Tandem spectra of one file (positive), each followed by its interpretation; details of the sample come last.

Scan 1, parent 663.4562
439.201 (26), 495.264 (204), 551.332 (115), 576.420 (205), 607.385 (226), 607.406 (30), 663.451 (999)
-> Composition C42H64O4P+; not identified further. RT = 15.9 min

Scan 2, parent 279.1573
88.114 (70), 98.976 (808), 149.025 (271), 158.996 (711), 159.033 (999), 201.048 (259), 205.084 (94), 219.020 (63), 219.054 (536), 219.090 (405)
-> Reads as calcium adduct ion (CaC10H27N2O4+). (p = 0.73). RT = 11.5 min

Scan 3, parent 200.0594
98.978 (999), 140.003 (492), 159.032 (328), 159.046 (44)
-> Reads as calcium adduct ion (CaC7H14NO3+). (p = 0.58). RT = 18.0 min

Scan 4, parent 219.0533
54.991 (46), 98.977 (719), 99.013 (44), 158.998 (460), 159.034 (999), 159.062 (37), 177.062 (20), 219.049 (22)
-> Reads as metal adduct ion. (p = 0.60). RT = 18.8 min

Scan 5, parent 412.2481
100.112 (352, C6H14N+), 193.915 (98), 291.975 (40), 325.286 (42), 412.249 (999, C25H34NO4+ (precursor))
-> Ion C25H34NO4+, likely [M+H]+ of C25H33NO4; structure open. (p = 0.72). RT = 18.2 min

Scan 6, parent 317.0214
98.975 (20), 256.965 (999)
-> Reads as inorganic or metal-containing ion. A better scan would help confirm this. (p = 0.68). RT = 18.3 min

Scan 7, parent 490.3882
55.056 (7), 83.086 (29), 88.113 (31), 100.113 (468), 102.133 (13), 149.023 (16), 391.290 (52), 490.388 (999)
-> By mass alone: 88.113 C5H14N+, 83.086 C6H11+. RT = 11.6 min

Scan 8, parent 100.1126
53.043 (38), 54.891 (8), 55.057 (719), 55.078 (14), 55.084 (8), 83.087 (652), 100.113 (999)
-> Composition C6H14N+; not identified further. RT = 18.0 min

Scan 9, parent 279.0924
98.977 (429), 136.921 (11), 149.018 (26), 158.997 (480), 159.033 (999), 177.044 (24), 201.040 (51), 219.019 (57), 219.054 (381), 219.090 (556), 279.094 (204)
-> Reads as metal adduct ion. (p = 0.62). RT = 18.1 min

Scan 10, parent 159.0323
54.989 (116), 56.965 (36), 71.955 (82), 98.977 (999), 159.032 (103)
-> Reads as inorganic or metal-containing ion. (p = 0.80). RT = 18.2 min

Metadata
Study design: Rats selectively bred for low (LCR) or high (HCR) running capacity were sampled at rest or after 10 minutes of exercise. Mitochondria isolated from gastrocnemius muscle were profiled by lipidomics-style LC-MS. The design compares exercise versus rest and the two lines.
Sample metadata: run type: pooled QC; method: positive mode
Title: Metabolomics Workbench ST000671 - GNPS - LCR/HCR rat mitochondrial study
Tags: Metabolomics Workbench, ST000671, MS analysis
